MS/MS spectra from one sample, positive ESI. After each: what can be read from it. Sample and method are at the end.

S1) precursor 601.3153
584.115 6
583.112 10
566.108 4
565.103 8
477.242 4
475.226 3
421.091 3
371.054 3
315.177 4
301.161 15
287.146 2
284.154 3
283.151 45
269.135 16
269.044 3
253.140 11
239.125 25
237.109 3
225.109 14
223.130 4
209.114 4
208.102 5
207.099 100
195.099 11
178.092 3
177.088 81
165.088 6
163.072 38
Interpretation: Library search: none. Tentative formulas, best first: C32H50NaO7S+ (82% of fragment height). Retention 4.5 min.

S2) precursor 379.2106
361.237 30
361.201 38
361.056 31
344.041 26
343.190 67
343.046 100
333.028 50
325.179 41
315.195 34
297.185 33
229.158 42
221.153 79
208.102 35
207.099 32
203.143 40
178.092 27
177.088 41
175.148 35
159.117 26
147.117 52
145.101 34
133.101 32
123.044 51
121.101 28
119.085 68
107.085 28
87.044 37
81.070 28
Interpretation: Composition C21H31O6+; not identified further. Confidence 1.00. Retention 4.5 min.
Peak formulas, by exact mass: 361.201 C21H29O5+ (loss of H2O) | 343.190 C21H27O4+ (loss of 2 H2O) | 325.179 C21H25O3+ (loss of 3 H2O) | 315.195 C20H27O3+ (loss of CH2O2 + H2O) | 297.185 C20H25O2+ (loss of CH6O4) | 229.158 C16H21O+ | 221.153 C14H21O2+ | 203.143 C14H19O+ | 175.148 C13H19+ | 159.117 C12H15+ | 147.117 C11H15+ | 145.101 C11H13+ | 133.101 C10H13+ | 123.044 C7H7O2+ | 121.101 C9H13+ | 119.085 C9H11+ | 107.085 C8H11+ | 87.044 C4H7O2+ | 81.070 C6H9+

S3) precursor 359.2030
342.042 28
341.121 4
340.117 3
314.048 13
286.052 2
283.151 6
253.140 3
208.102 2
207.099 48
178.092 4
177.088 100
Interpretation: Composition C14H27N6O5+; not identified further. Likely class: Organonitrogen compounds. Confidence 0.97. Retention 4.5 min.
Possible structures for C14H28N6O6 [M+H-H2O]+ (probability): 30% COCN(CO)c1nc(N(COC)COC)nc(N(COC)COC)n1 | 70% other
Peak formulas, by exact mass: 283.151 C11H19N6O3+ (loss of C3H8O2) | 177.088 C7H9N6+

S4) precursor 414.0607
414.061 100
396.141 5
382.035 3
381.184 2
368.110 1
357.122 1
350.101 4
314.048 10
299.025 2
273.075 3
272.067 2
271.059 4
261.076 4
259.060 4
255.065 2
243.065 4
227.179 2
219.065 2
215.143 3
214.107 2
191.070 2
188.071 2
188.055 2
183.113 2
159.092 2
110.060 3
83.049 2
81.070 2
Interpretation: Ion C18H17NNaO7S+, likely [M+Na]+ of C18H17NO7S; structure open. Another ion of the same compound would help confirm this. Confidence 0.72. Retention 4.5 min.
Peak formulas, by exact mass: 414.061 C18H17NNaO7S+ (precursor) | 382.035 C17H13NNaO6S+ (loss of CH4O) | 314.048 C16H12NO4S+ | 299.025 C15H9NO4S+• | 273.075 C15H13O5+ | 272.067 C16H11NNaO2+ | 271.059 C15H11O5+ | 261.076 C14H13O5+ | 259.060 C14H11O5+ | 255.065 C15H11O4+ | 243.065 C14H11O4+ | 219.065 C12H11O4+ | 191.070 C11H11O3+ | 188.055 C7H10NO5+ | 110.060 C6H8NO+ | 83.049 C5H7O+ | 81.070 C6H9+

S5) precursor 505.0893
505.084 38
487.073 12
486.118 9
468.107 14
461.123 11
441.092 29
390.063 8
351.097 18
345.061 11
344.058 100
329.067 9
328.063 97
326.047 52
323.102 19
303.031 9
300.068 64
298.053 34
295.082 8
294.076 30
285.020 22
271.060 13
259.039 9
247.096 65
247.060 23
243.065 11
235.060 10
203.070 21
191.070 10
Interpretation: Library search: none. Formula: undetermined. Retention 4.5 min.

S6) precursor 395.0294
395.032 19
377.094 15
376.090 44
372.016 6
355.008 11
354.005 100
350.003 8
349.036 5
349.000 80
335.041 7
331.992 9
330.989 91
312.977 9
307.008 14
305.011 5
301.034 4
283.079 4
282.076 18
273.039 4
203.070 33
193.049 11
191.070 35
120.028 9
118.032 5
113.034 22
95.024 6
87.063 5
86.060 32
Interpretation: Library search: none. Formula: undetermined. By mass alone: 113.034 C4H5N2O2+, 95.024 C4H3N2O+, 86.060 C4H8NO+. Retention 4.5 min.

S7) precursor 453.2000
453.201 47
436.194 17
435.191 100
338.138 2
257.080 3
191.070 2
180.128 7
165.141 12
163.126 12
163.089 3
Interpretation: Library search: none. Tentative formulas, best first: C25H29N2O6+ (51% of fragment height). Mass differences fit H2O to 435.191. Retention 4.5 min.

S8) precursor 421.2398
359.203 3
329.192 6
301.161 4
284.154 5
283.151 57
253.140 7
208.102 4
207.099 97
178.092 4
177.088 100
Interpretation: [M+H]+ of C16H32N6O7, probably COCOCN(COC)c1nc(N(COC)COC)nc(N(COC)COC)n1. Likely class: Organonitrogen compounds. Confidence 0.76. Retention 4.5 min.
Possible structures for C16H32N6O7 [M+H]+ (probability): 76% COCOCN(COC)c1nc(N(COC)COC)nc(N(COC)COC)n1 | 24% other
Peak formulas, by exact mass: 329.192 C13H25N6O4+ (loss of C3H8O3) | 301.161 C11H21N6O4+ | 207.099 C8H11N6O+ | 177.088 C7H9N6+

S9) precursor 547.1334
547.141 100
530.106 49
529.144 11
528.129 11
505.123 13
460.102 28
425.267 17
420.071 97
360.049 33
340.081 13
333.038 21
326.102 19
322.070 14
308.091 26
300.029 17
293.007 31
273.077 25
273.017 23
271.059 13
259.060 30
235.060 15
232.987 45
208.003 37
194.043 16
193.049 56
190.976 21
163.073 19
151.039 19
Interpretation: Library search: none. Tentative formulas, best first: C20H27N4O12S+ (92% of fragment height). Under C20H27N4O12S+: assigned ions: 530.106 C20H24N3O12S+, 505.123 C18H25N4O11S+, 460.102 C17H22N3O10S+, 420.071 C14H18N3O10S+, 360.049 C12H14N3O8S+, 273.077 C16H9N4O+, 235.060 C12H11O5+, 232.987 C6H5N2O6S+, 193.049 C10H9O4+, 190.976 C4H3N2O5S+, 151.039 C8H7O3+. Mass differences fit NH3 to 530.106, C2H2O to 505.123. Retention 4.5 min.

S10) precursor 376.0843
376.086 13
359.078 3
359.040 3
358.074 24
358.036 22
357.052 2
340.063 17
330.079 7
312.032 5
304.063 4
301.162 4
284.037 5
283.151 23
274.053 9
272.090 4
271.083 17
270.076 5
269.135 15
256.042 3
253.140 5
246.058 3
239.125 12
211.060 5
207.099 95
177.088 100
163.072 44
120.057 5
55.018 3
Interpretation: Ion formula probably C12H19NNaO11+. Confidence 0.70. Retention 4.5 min.
Peak formulas, by exact mass: 376.086 C12H19NNaO11+ (precursor) | 358.074 C12H17NNaO10+ (loss of H2O) | 330.079 C11H17NNaO9+ (loss of CH2O2) | 284.037 C9H11NNaO8+ (loss of C3H8O3) | 274.053 C8H13NNaO8+ | 211.060 C10H11O5+ | 207.099 C10H16NaO3+ | 177.088 C9H14NaO2+ | 163.072 C8H12NaO2+

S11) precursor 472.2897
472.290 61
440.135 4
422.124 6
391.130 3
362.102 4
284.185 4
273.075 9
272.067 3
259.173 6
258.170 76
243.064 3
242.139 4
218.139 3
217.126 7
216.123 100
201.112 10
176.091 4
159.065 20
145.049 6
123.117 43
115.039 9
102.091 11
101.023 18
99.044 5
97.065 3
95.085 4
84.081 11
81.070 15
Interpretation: Ion formula probably C24H42NO8+. This scan alone may not settle the call. Confidence 0.78. Retention 4.5 min.
Peak formulas, by exact mass: 472.290 C24H42NO8+ (precursor) | 258.170 C13H24NO4+ | 242.139 C12H20NO4+ | 216.123 C10H18NO4+ | 201.112 C10H17O4+ | 176.091 C7H14NO4+ | 159.065 C7H11O4+ | 145.049 C6H9O4+ | 123.117 C9H15+ | 115.039 C5H7O3+ | 102.091 C5H12NO+ | 101.023 C4H5O3+ | 99.044 C5H7O2+ | 84.081 C5H10N+ | 81.070 C6H9+

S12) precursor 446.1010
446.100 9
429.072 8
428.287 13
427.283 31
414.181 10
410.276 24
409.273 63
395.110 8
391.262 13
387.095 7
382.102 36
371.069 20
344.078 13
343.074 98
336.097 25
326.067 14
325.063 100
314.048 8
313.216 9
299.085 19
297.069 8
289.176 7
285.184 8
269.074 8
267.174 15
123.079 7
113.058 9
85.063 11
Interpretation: Ion C20H20N3O7S+, likely [M+H]+ of C20H19N3O7S; structure open. Retention 4.5 min.

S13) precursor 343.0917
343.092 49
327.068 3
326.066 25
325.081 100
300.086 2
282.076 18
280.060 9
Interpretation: Ion formula probably C17H15N2O6+. Confidence 0.76. Retention 4.4 min.
Peak formulas, by exact mass: 343.092 C17H15N2O6+ (precursor) | 326.066 C17H12NO6+ (loss of NH3) | 325.081 C17H13N2O5+ (loss of H2O) | 282.076 C16H12NO4+ (loss of CH3NO2) | 280.060 C16H10NO4+ (loss of CH5NO2)

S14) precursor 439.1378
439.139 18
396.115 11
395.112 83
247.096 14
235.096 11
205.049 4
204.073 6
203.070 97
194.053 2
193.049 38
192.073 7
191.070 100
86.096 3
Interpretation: Ion formula probably C24H23O8+. Confidence 0.51. Retention 4.5 min.
Peak formulas, by exact mass: 439.139 C24H23O8+ (precursor) | 395.112 C22H19O7+ (loss of C2H4O) | 247.096 C14H15O4+ | 235.096 C13H15O4+ | 205.049 C11H9O4+ | 203.070 C12H11O3+ | 193.049 C10H9O4+ | 191.070 C11H11O3+

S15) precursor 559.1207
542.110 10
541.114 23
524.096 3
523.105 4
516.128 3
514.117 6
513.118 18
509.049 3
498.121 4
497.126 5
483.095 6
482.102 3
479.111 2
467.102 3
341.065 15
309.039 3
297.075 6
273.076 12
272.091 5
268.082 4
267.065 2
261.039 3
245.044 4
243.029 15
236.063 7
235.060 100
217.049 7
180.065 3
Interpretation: Ion formula probably C30H23O11+. This scan alone may not settle the call. Confidence 0.60. Retention 4.5 min.
Peak formulas, by exact mass: 541.114 C30H21O10+ (loss of H2O) | 513.118 C29H21O9+ (loss of CH2O2) | 341.065 C18H13O7+ | 297.075 C17H13O5+ | 273.076 C15H13O5+ | 245.044 C13H9O5+ | 243.029 C13H7O5+ | 235.060 C12H11O5+ | 217.049 C12H9O4+

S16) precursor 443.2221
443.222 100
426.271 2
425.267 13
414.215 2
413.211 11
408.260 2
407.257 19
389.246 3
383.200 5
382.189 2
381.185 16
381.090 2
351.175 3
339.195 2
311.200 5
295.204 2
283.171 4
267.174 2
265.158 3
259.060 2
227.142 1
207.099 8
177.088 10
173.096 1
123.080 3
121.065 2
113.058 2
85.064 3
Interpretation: Composition C16H32N6NaO7+; not identified further. Confidence 0.93. Retention 4.5 min.
Peak formulas, by exact mass: 443.222 C16H32N6NaO7+ (precursor) | 413.211 C15H30N6NaO6+ (loss of CH2O) | 383.200 C14H28N6NaO5+ (loss of C2H4O2) | 381.185 C14H26N6NaO5+ (loss of C2H6O2) | 351.175 C13H24N6NaO4+ (loss of C3H8O3) | 283.171 C8H23N6O5+ | 173.096 C12H13O+ | 123.080 C8H11O+ | 121.065 C8H9O+

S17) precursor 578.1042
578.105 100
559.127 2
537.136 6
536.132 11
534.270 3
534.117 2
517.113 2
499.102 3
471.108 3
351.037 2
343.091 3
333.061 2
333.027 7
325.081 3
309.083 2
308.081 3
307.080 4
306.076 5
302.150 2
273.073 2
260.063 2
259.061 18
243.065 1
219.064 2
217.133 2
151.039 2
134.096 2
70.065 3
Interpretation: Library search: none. Formula: undetermined. By mass alone: 134.096 C9H12N+, 70.065 C4H8N+. Possible markers: 70.065 (proline immonium). Retention 4.4 min.

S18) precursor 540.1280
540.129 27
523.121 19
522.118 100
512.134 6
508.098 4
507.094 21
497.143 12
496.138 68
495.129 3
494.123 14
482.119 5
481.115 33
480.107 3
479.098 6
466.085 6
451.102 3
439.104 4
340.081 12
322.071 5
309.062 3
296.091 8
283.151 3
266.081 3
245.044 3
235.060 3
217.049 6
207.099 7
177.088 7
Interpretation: [M+H]+ of C30H21NO9; best candidate, uncertain: Fredericamycin A, CC=CC=Cc1cc2cc3c(c(O)c2c(=O)[nH]1)C1(CC3)C(O)=c2c(=O)c3c(=O)cc(OC)c(=O)c=3c(=O)c2=C1O. Confidence 0.63. Retention 4.5 min.
Possible structures for C30H21NO9 [M+H]+ (probability): 63% Fredericamycin A, CC=CC=Cc1cc2cc3c(c(O)c2c(=O)[nH]1)C1(CC3)C(O)=c2c(=O)c3c(=O)cc(OC)c(=O)c=3c(=O)c2=C1O | 37% other
Peak formulas, by exact mass: 540.129 C30H22NO9+ (precursor) | 522.118 C30H20NO8+ (loss of H2O) | 512.134 C29H22NO8+ (loss of CO) | 507.094 C29H17NO8+• | 496.138 C29H22NO7+ (loss of CO2) | 494.123 C29H20NO7+ (loss of CH2O2) | 481.115 C28H19NO7+• | 340.081 C18H14NO6+ | 322.071 C18H12NO5+ | 296.091 C17H14NO4+ | 217.049 C12H9O4+

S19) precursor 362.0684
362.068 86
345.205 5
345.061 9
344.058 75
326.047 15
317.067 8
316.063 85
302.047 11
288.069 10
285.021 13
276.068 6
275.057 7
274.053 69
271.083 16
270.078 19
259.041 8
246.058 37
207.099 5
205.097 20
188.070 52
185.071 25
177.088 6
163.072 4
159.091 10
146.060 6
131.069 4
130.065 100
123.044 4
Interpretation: Ion C17H16NO6S+, likely [M+H]+ of C17H15NO6S; structure open. This scan alone may not settle the call. Confidence 0.71. Retention 4.4 min.
Peak formulas, by exact mass: 362.068 C17H16NO6S+ (precursor) | 344.058 C17H14NO5S+ (loss of H2O) | 326.047 C17H12NO4S+ (loss of 2 H2O) | 316.063 C16H14NO4S+ (loss of CH2O2) | 302.047 C15H12NO4S+ (loss of C2H4O2) | 288.069 C15H14NO3S+ (loss of C2H2O3) | 285.021 C15H9O4S+ (loss of C2H7NO2) | 276.068 C14H14NO3S+ (loss of C3H2O3) | 274.053 C14H12NO3S+ (loss of C3H4O3) | 271.083 C15H13NO4+• | 259.041 C14H11O3S+ | 246.058 C13H12NO2S+ | 188.070 C11H10NO2+ | 146.060 C9H8NO+ | 130.065 C9H8N+ | 123.044 C7H7O2+

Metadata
Source: Alternaria
Mass spectrometer: Q Exactive
This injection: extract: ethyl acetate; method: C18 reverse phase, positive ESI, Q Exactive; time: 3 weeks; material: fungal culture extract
Dataset: Chemical and Genetic Fungal Diversity
Accession: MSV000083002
